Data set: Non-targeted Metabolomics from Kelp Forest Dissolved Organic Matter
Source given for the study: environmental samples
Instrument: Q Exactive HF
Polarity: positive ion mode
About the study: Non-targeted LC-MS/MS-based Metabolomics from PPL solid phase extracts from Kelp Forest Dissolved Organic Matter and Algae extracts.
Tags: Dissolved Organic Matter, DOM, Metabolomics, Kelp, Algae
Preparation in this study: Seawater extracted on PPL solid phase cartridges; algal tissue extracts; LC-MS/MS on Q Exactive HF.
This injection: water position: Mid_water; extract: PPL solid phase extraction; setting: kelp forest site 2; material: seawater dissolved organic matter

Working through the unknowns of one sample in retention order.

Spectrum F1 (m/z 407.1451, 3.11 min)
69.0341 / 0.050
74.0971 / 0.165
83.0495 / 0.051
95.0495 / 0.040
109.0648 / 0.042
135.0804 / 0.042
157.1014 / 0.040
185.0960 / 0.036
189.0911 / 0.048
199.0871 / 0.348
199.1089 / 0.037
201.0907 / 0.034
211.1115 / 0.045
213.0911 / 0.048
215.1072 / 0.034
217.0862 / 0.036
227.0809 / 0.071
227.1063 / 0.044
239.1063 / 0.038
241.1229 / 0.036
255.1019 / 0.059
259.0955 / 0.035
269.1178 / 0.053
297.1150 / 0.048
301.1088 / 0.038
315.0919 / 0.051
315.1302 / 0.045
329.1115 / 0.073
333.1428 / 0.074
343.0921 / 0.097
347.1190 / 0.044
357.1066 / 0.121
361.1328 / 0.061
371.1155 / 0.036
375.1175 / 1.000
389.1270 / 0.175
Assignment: Best ion formula, uncertain: C19H23N2O8+. This ion alone may not settle the call.

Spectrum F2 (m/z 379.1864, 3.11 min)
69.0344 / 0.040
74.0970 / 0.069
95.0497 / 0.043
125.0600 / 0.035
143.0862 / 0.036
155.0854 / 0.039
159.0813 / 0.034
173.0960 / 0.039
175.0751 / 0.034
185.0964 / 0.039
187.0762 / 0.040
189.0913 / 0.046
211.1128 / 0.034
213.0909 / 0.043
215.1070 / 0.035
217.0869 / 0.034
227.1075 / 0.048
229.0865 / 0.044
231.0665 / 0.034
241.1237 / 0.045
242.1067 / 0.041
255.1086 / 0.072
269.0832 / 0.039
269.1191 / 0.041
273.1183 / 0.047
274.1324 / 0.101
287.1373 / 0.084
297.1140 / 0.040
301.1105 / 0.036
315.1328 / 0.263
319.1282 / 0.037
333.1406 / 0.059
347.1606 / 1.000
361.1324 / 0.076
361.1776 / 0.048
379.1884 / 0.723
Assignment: Losses from the precursor: CH4O to 347.1606. Formula candidates: C19H27N2O6+ (score 0.87, explains 59%). If right, neutral C19H26N2O6, [M+H]+. Assuming C19H27N2O6+: fragment formulas: 361.1776 C19H25N2O5+, 347.1606 C18H23N2O5+, 241.1237 C16H17O2+, 229.0865 C14H13O3+, 227.1075 C15H15O2+, 213.0909 C14H13O2+, 189.0913 C12H13O2+, 187.0762 C12H11O2+, 95.0497 C6H7O+, 74.0970 C4H12N+. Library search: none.

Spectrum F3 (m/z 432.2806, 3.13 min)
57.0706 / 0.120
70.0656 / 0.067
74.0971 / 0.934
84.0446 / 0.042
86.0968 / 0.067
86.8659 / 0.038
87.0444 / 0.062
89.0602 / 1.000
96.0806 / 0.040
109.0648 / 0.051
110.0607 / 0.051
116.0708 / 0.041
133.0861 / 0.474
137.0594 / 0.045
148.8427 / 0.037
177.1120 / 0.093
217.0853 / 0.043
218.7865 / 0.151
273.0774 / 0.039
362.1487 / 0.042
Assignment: Best ion formula, uncertain: C18H42NO10+. Class: Organooxygen compounds.
Annotated peaks: 177.1120 C8H17O4+; 137.0594 C8H9O2+; 133.0861 C6H13O3+; 109.0648 C7H9O+; 89.0602 C4H9O2+; 87.0444 C4H7O2+; 57.0706 C4H9+

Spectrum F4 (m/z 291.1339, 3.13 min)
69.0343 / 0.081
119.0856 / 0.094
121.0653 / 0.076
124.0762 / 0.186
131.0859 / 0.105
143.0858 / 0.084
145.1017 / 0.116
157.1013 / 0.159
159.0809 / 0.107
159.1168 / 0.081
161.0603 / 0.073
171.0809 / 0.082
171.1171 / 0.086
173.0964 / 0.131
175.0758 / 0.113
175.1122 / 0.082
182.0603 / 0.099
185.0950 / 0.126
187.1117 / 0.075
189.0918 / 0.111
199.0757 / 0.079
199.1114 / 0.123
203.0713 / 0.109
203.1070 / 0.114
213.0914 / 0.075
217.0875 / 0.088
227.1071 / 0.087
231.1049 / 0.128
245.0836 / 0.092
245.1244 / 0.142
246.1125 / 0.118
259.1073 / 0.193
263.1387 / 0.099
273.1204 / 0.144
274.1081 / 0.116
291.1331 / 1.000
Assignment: Composition C15H19N2O4+; not identified further.
Annotated peaks: 291.1331 C15H19N2O4+ precursor; 274.1081 C15H16NO4+ (NH3 lost); 246.1125 C14H16NO3+ (CH3NO lost); 217.0875 C13H13O3+ (C2H6N2O lost); 213.0914 C14H13O2+ (CH6N2O2 lost); 203.1070 C13H15O2+ (C2H4N2O2 lost); 203.0713 C12H11O3+ (C3H8N2O lost); 199.1114 C14H15O+ (CH4N2O3 lost); 199.0757 C13H11O2+ (C2H8N2O2 lost); 189.0918 C12H13O2+; 187.1117 C13H15O+; 182.0603 C12H8NO+; 175.1122 C12H15O+; 175.0758 C11H11O2+; 173.0964 C12H13O+; 171.1171 C13H15+; 171.0809 C12H11O+; 161.0603 C10H9O2+; 159.1168 C12H15+; 159.0809 C11H11O+; 157.1013 C12H13+; 145.1017 C11H13+; 143.0858 C11H11+; 131.0859 C10H11+; 124.0762 C7H10NO+; 121.0653 C8H9O+; 119.0856 C9H11+; 69.0343 C4H5O+

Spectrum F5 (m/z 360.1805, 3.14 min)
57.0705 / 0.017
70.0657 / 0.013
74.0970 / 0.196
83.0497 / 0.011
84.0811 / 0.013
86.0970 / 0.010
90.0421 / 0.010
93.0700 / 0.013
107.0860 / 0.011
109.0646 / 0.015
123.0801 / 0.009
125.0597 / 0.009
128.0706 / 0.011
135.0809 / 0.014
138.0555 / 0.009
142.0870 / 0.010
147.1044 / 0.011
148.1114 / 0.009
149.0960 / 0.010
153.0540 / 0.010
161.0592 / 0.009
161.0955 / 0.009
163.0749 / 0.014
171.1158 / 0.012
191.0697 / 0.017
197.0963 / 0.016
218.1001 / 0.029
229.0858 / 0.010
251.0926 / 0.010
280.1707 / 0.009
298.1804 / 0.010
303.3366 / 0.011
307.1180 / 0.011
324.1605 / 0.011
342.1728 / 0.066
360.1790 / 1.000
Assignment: Small ions: 142.0870 C7H12NO2+, 135.0809 C9H11O+, 128.0706 C6H10NO2+, 109.0646 C7H9O+, 107.0860 C8H11+, 93.0700 C7H9+, 86.0970 C5H12N+, 84.0811 C5H10N+, 83.0497 C5H7O+, 74.0970 C4H12N+, 70.0657 C4H8N+, 57.0705 C4H9+. Formula: undetermined. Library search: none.

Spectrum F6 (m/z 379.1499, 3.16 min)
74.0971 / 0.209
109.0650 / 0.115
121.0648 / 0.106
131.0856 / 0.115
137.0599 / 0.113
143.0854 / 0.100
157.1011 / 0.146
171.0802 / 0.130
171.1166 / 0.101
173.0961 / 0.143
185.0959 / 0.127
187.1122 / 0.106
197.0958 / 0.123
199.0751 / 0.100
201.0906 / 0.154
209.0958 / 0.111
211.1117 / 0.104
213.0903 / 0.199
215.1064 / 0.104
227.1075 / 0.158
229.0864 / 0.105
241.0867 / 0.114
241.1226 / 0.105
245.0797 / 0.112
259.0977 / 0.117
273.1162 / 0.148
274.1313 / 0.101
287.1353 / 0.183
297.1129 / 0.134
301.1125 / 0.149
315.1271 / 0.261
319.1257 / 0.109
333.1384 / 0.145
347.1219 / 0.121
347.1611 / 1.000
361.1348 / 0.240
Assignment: Best ion formula, uncertain: C18H23N2O7+. This spectrum alone may not be enough to confirm it.

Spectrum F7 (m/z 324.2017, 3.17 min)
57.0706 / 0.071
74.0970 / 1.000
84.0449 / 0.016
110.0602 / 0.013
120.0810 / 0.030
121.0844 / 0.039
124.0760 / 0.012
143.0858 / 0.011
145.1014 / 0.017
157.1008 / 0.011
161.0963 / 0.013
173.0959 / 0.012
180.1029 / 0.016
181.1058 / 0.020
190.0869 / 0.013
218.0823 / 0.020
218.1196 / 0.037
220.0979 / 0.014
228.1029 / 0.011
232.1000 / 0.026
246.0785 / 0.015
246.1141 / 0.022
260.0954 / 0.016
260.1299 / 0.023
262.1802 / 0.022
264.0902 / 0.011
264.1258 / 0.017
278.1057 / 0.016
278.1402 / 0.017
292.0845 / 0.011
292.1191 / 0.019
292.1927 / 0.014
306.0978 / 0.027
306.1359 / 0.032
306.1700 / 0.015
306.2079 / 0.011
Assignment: Small ions: 74.0970 C4H12N+. Formula candidates: C14H30NO7+ (score 0.35, explains 36%). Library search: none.

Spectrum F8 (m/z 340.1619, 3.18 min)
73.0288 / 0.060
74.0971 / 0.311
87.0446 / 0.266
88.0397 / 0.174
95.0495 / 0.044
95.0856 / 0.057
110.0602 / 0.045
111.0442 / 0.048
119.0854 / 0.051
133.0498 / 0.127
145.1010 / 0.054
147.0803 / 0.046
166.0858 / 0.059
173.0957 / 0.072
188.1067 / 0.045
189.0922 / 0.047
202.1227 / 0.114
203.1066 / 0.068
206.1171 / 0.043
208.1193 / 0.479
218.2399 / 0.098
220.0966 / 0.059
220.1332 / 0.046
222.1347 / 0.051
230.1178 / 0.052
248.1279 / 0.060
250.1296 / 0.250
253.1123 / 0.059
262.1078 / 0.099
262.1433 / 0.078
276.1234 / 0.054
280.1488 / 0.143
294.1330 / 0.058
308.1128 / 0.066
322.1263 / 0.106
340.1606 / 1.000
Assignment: Losses from the precursor: C5H8O4 to 208.1193. Small ions: 133.0498 C5H9O4+, 119.0854 C9H11+, 111.0442 C6H7O2+, 110.0602 C6H8NO+, 95.0856 C7H11+, 95.0495 C6H7O+, 88.0397 C3H6NO2+, 87.0446 C4H7O2+, 74.0971 C4H12N+, 73.0288 C3H5O2+. Formula: undetermined. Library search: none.
